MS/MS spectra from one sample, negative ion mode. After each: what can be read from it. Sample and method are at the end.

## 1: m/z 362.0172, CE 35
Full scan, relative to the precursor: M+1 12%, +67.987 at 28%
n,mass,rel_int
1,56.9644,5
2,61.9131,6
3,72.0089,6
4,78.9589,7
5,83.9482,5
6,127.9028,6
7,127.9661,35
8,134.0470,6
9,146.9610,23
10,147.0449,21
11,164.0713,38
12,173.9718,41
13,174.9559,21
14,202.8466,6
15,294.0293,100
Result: No confident formula. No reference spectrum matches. tR 4.4 min.

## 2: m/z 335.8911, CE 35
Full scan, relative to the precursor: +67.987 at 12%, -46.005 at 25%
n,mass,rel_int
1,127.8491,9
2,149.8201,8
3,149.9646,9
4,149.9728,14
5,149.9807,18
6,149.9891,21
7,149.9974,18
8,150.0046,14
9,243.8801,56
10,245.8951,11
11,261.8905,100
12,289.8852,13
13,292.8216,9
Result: Reads as inorganic or metal-containing ion. Confidence 0.80. tR 3.5 min.

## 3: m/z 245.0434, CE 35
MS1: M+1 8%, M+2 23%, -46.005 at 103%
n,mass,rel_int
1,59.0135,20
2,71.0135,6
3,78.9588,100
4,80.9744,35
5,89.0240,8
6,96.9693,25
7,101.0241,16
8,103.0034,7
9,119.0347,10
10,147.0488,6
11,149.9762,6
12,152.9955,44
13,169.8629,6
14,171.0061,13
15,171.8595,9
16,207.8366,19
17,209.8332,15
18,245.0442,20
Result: Tentative composition C6H14O8P-. Confidence 0.67. tR 0.8 min.
Annotated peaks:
- m/z 245.0442 precursor
- m/z 171.0061 C3H8O6P- (C3H6O2 lost)
- m/z 152.9955 C3H6O5P- (C3H8O3 lost)
- m/z 119.0347 C4H7O4- (C2H7O4P lost)
- m/z 103.0034 C3H3O4- (C3H11O4P lost)
- m/z 101.0241 C4H5O3- (C2H9O5P lost)
- m/z 96.9693 H2O4P- (C6H12O4 lost)
- m/z 89.0240 C3H5O3- (C3H9O5P lost)
- m/z 80.9744 H2O3P- (C6H12O5 lost)
- m/z 78.9588 O3P- (C6H14O5 lost)
- m/z 71.0135 C3H3O2- (C3H11O6P lost)
- m/z 59.0135 C2H3O2- (C4H11O6P lost)

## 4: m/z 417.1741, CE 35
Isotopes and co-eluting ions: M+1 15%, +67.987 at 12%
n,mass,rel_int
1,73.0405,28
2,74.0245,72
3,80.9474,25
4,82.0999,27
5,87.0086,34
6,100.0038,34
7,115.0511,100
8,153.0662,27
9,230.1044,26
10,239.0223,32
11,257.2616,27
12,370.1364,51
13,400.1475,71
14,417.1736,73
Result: Neutral losses: NH3 to 400.1475. No confident formula. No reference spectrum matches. tR 2.9 min.

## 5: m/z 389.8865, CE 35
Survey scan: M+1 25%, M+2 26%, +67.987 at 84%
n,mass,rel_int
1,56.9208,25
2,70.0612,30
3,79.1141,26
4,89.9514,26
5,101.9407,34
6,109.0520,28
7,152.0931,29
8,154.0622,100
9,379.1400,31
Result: No confident formula. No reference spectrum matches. tR 0.6 min.

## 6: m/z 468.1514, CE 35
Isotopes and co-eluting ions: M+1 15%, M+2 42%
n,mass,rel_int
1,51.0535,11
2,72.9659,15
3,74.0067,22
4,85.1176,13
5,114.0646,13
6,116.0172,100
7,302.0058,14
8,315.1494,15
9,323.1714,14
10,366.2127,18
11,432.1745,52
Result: Neutral losses: HCl to 432.1745. Formula candidates: C25H27ClN3O2S- 0.19. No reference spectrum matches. tR 4.2 min.

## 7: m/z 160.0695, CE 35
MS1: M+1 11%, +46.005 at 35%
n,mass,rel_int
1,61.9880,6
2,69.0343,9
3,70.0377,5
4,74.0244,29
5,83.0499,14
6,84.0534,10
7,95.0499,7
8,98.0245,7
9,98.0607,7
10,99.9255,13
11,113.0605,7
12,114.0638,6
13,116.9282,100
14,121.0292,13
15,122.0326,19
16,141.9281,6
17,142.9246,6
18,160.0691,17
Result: Tentative composition C7H11O4-. The selected precursor is its M+1 isotope peak. tR 2.3 min.

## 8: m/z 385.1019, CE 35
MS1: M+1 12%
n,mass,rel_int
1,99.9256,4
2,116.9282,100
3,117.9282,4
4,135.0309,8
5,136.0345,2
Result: Ion formula C14H18N5O6S-; adduct and structure open. The selected precursor is its M+1 isotope peak. tR 3.9 min.

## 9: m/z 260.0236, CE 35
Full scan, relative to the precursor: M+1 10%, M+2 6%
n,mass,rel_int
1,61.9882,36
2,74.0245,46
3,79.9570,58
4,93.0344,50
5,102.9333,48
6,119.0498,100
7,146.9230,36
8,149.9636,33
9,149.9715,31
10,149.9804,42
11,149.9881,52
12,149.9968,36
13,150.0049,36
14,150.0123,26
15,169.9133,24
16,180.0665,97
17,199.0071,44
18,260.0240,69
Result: Neutral losses: SO3 to 180.0665. Formula candidates: C9H10NO6S- 0.88. Assuming C9H10NO6S-: fragment formulas: 199.0071 C8H7O4S-, 180.0665 C9H10NO3-, 150.0049 C3H4NO6-, 119.0498 C8H7O-, 93.0344 C6H5O-, 74.0245 C2H4NO2-. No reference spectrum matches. tR 3.6 min.

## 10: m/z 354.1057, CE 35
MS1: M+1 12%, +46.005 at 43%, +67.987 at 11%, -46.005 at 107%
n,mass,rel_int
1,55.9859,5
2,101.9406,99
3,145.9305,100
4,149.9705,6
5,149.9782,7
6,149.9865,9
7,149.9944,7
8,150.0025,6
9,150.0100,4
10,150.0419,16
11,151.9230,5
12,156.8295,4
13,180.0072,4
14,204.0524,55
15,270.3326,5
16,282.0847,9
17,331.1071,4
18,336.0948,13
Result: Ion formula C13H16N5O7-; adduct and structure open. This scan alone may not settle the call. Some main peaks are unassigned, so the spectrum may be mixed. tR 4.4 min.

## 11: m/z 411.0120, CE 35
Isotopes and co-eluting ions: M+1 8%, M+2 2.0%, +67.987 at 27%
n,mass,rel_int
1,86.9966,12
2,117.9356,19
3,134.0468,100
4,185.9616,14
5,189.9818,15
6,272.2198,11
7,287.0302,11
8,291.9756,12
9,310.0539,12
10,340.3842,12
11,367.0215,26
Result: Neutral losses: CO2 to 367.0215. No confident formula. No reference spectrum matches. tR 3.8 min.

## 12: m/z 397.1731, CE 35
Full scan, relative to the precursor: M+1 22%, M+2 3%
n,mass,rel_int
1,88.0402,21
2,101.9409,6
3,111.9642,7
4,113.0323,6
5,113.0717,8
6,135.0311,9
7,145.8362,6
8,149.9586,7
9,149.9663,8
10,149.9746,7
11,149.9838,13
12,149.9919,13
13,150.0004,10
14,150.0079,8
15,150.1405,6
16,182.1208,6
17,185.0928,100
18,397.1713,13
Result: No confident formula. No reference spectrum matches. tR 4.1 min.

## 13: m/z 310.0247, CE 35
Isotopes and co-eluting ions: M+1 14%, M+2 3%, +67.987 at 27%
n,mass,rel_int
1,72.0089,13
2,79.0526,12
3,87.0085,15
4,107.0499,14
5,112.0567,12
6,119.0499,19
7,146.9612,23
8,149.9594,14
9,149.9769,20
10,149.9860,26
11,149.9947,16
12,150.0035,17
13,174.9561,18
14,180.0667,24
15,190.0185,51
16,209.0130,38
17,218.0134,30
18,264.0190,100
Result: Neutral losses: CH2O2 to 264.0190. No confident formula. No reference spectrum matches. tR 2.5 min.

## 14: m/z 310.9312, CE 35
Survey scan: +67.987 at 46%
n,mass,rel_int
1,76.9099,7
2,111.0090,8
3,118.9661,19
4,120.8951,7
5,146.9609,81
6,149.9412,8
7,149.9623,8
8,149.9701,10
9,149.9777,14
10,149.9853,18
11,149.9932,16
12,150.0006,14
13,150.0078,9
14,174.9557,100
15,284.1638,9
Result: Reads as inorganic or metal-containing ion. Confidence 0.80. tR 3.0 min.

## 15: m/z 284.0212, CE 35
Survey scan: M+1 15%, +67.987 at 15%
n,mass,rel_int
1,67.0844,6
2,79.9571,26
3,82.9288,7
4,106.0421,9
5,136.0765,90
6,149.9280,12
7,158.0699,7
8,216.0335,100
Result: [M-H+HCOONa]- of C8H11NO4S; best candidate, uncertain: Tyramine O-sulfate, NCCc1ccc(OS(=O)(=O)O)cc1. Likely class: Organic sulfuric acids and derivatives. This ion alone may not settle the call. Confidence 0.62. tR 3.0 min.
Annotated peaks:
- m/z 216.0335 C8H10NO4S- (CHNaO2 lost)
- m/z 136.0765 C8H10NO- (CHNaO5S lost)

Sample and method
Organism or sample type: Homo sapiens
Acquired on: Thermo Fusion Tribrid Orbitrap
Sample: clinical group: ulcerative colitis; treatment: before FMT-AID; material: colon biopsy; factor: Pre-FMT; sample source: Biopsy; chromatography: Reversed phase; ACQUITY UPLC CSH C18 (100 x 1 mm, 1.7 um)
Dataset: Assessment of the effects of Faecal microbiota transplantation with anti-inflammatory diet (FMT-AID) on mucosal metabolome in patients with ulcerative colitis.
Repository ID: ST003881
